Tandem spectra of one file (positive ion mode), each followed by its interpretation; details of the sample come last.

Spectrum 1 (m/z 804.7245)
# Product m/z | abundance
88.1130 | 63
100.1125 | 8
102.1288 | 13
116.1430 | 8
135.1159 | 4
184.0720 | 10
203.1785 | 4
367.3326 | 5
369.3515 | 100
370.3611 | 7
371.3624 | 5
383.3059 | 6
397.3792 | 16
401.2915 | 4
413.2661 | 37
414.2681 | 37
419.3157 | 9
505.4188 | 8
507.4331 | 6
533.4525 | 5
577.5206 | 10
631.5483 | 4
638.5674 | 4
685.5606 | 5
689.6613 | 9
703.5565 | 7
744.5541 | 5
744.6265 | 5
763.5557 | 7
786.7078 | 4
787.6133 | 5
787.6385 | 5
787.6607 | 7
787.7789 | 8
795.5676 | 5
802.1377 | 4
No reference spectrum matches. No confident formula. Low-mass fragments fit 116.1430 C7H18N+, 102.1288 C6H16N+, 100.1125 C6H14N+, 88.1130 C5H14N+. tR 9.6 min.

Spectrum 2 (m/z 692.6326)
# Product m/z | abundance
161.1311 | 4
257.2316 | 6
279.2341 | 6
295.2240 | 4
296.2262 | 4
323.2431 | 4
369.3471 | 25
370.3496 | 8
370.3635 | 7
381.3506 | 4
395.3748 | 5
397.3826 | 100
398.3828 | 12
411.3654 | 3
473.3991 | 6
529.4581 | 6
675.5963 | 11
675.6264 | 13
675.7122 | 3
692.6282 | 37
C47H82NO2+; most likely C47H78O2 as [M+NH4]+. No structure assigned. Class: Steroids and steroid derivatives. tR 9.6 min.
Candidates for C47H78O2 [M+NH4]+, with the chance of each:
- CCCCCC=CCC=CCC=CCCCCC(=O)OC1CCC2(C)C(=CCC3C2CCC2(C)C(C(C)CCC(CC)C(C)C)CCC32)C1, p=30%
- other, p=70%
Annotated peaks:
- 279.2341 C18H31O2+
- 381.3506 C28H45+
- 397.3826 C29H49+
- 692.6282 precursor

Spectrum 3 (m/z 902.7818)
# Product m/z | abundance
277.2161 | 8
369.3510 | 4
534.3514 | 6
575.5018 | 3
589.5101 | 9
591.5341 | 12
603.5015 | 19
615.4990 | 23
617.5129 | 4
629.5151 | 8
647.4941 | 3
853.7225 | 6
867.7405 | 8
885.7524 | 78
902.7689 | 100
Best ion formula, uncertain: C56H104NO7+. tR 9.7 min.
Annotated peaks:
- 277.2161 C18H29O2+
- 369.3510 C27H45+
- 575.5018 C37H67O4+
- 589.5101 C37H67NO4+•
- 591.5341 C38H71O4+
- 603.5015 C38H67O5+
- 615.4990 C39H67O5+
- 617.5129 C39H69O5+
- 629.5151 C40H69O5+
- 853.7225 C55H97O6+ (loss of CH7NO)
- 867.7405 C56H99O6+ (loss of H2O + NH3)
- 885.7524 C56H101O7+ (loss of NH3)

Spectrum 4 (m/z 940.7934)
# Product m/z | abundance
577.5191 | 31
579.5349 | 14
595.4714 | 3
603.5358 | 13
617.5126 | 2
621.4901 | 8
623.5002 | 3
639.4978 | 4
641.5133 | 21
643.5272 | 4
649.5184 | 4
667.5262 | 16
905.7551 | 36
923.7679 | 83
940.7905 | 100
C59H106NO7+; most likely C59H102O7 as [M+NH4]+. No structure assigned. Class: Glycerolipids. tR 9.7 min.
Annotated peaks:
- 577.5191 C37H69O4+
- 579.5349 C37H71O4+
- 595.4714 C39H63O4+
- 603.5358 C39H71O4+
- 639.4978 C41H67O5+
- 641.5133 C41H69O5+
- 643.5272 C41H71O5+
- 667.5262 C43H71O5+
- 905.7551 C59H101O6+ (loss of H2O + NH3)
- 923.7679 C59H103O7+ (loss of NH3)
- 940.7905 precursor

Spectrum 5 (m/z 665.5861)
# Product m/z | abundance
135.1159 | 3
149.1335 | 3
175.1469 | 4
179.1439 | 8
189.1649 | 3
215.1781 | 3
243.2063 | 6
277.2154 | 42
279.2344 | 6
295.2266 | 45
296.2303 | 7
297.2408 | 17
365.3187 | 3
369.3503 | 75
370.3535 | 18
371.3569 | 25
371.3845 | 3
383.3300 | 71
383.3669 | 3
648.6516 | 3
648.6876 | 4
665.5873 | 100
Likely the lipid CE 18:2;O (C45H76O3, [M+H]+). tR 9.7 min.
Annotated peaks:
- 135.1159 C10H15+
- 179.1439 C12H19O+
- 215.1781 C16H23+
- 277.2154 C18H29O2+
- 295.2266 C18H31O3+
- 297.2408 C18H33O3+
- 365.3187 C27H41+
- 369.3503 C27H45+
- 383.3300 C27H43O+
- 383.3669 C28H47+
- 665.5873 precursor

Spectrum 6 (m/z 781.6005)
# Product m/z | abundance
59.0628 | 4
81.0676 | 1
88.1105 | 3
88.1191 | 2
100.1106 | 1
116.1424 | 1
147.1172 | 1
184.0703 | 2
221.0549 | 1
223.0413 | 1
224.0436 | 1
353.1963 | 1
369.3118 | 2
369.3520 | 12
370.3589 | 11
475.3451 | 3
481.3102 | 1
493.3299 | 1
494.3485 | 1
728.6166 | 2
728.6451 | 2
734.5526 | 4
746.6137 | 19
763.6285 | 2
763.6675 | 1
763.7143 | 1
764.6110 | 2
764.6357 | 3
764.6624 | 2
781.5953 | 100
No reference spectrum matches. No confident formula. Low-mass fragments fit 147.1172 C11H15+, 116.1424 C7H18N+. tR 9.7 min.

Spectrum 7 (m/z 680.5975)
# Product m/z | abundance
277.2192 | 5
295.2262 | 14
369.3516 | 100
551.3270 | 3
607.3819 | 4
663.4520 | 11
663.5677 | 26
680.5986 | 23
Tentatively CCCc1oc(CCCCCCCCC(=O)OC2CCC3(C)C(=CCC4C3CCC3(C)C(C(C)CCCC(C)C)CCC43)C2)c(C)c1C or a related isomer (C45H74O3, [M+NH4]+). Class: Steroids and steroid derivatives. tR 9.7 min.
Candidates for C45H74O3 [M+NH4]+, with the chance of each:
- CCCCCc1oc(CCCCCCC(=O)OC2CCC3(C)C(=CCC4C3CCC3(C)C(C(C)CCCC(C)C)CCC43)C2)c(C)c1C, p=14%
- CCCc1oc(CCCCCCCCC(=O)OC2CCC3(C)C(=CCC4C3CCC3(C)C(C(C)CCCC(C)C)CCC43)C2)c(C)c1C, p=10%
- other, p=76%
Annotated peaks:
- 295.2262 C18H31O3+
- 369.3516 C27H45+
- 663.5677 C45H75O3+ (loss of NH3)
- 680.5986 precursor

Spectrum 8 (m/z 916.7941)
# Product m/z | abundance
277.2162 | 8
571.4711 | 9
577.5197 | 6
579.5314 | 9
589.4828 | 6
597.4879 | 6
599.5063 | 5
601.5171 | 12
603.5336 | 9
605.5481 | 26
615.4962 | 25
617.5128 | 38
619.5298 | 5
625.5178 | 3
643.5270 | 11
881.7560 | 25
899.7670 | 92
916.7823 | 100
Best ion formula, uncertain: C57H106NO7+. tR 9.7 min.
Annotated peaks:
- 277.2162 C18H29O2+
- 571.4711 C37H63O4+
- 577.5197 C37H69O4+
- 579.5314 C37H71O4+
- 589.4828 C37H65O5+
- 599.5063 C39H67O4+
- 601.5171 C39H69O4+
- 603.5336 C39H71O4+
- 605.5481 C39H73O4+
- 615.4962 C39H67O5+
- 617.5128 C39H69O5+
- 619.5298 C39H71O5+
- 643.5270 C41H71O5+
- 881.7560 C57H101O6+ (loss of H2O + NH3)
- 899.7670 C57H103O7+ (loss of NH3)

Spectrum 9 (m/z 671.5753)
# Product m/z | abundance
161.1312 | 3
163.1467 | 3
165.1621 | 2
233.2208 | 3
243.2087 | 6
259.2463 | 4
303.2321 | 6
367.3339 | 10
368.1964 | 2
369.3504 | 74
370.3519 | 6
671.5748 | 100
Tentatively the lipid CE 20:5 (C47H74O2, [M+H]+). tR 9.8 min.
Annotated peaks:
- 303.2321 C20H31O2+
- 367.3339 C27H43+
- 369.3504 C27H45+
- 671.5748 precursor

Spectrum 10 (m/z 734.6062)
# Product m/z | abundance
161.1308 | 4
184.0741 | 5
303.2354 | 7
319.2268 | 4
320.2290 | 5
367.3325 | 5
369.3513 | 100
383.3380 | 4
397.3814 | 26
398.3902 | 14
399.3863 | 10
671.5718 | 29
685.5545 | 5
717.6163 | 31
Best ion formula, uncertain: C48H80NO4+. tR 9.8 min.
Candidates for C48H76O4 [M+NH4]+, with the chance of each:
- COC(=O)CCCC=CCC=CCC=CCC=CCCCCC(=O)OC1CCC2(C)C(=CCC3C2CCC2(C)C(C(C)CCCC(C)C)CCC32)C1 (in silico), p=16%
- other, p=84%
Annotated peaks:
- 369.3513 C27H45+
- 397.3814 C29H49+
- 398.3902 C29H50+•
- 685.5545 C47H73O3+ (loss of CH7NO)

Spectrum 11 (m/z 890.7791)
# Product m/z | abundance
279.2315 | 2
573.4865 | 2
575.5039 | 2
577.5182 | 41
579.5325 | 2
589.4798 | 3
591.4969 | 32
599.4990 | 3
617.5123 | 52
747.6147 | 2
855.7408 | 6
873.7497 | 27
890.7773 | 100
Best ion formula, uncertain: C55H104NO7+. tR 9.8 min.
Annotated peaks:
- 573.4865 C37H65O4+
- 577.5182 C37H69O4+
- 579.5325 C37H71O4+
- 589.4798 C37H65O5+
- 591.4969 C37H67O5+
- 617.5123 C39H69O5+
- 855.7408 C55H99O6+ (loss of H2O + NH3)
- 873.7497 C55H101O7+ (loss of NH3)
- 890.7773 precursor

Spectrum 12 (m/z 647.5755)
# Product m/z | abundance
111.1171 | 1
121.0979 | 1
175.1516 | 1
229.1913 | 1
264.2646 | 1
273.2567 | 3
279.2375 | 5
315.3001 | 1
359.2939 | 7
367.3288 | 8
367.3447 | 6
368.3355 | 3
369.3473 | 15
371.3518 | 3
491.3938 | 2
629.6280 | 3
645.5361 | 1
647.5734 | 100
Best ion formula, uncertain: C45H75O2+. tR 9.8 min.

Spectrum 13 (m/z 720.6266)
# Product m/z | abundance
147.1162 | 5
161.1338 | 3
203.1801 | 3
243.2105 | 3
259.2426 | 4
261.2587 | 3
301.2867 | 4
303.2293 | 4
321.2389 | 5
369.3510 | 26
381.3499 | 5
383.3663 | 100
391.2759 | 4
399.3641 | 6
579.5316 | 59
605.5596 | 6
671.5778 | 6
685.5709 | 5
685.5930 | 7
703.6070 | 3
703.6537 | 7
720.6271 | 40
C48H82NO3+; most likely C48H78O3 as [M+NH4]+. No structure assigned. Class: Steroids and steroid derivatives. This scan alone may not settle the call. tR 10.0 min.
Annotated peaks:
- 147.1162 C11H15+
- 259.2426 C19H31+
- 369.3510 C27H45+
- 381.3499 C28H45+
- 383.3663 C28H47+
- 399.3641 C28H47O+
- 671.5778 C47H75O2+ (loss of CH7NO)
- 685.5930 C48H77O2+ (loss of H2O + NH3)
- 720.6271 precursor

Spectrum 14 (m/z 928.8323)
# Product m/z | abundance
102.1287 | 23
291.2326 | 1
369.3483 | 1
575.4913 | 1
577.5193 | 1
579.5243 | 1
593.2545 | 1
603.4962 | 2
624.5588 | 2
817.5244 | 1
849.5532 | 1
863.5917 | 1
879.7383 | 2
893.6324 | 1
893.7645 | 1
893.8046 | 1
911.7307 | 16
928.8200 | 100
The ion is C59H110NO6+. Class: Glycerolipids. This scan alone may not settle the call. tR 10.0 min.
Annotated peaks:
- 291.2326 C19H31O2+
- 577.5193 C37H69O4+
- 603.4962 C38H67O5+
- 624.5588 C38H74NO5+

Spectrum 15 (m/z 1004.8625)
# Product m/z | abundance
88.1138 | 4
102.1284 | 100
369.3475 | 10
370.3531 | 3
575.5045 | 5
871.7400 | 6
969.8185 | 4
Best ion formula, uncertain: C65H114NO6+. tR 10.2 min.
Annotated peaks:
- 575.5045 C37H67O4+

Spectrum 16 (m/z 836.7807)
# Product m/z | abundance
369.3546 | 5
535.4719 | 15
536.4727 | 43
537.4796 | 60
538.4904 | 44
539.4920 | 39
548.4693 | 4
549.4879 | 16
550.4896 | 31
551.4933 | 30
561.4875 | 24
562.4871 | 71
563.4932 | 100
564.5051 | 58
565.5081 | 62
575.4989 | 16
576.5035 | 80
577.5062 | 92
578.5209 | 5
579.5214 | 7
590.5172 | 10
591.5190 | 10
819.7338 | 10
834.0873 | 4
Best ion formula, uncertain: C53H103O6+. The selected precursor is its M+1 isotope peak. tR 10.3 min.

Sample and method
Species: Rattus norvegicus
Method: reversed phase LC-QTOF
Genotype: low capacity runner
Material: plasma
Time: 52 weeks of diet
Treatment: ad libitum feeding
Feeding state: Fast
Title: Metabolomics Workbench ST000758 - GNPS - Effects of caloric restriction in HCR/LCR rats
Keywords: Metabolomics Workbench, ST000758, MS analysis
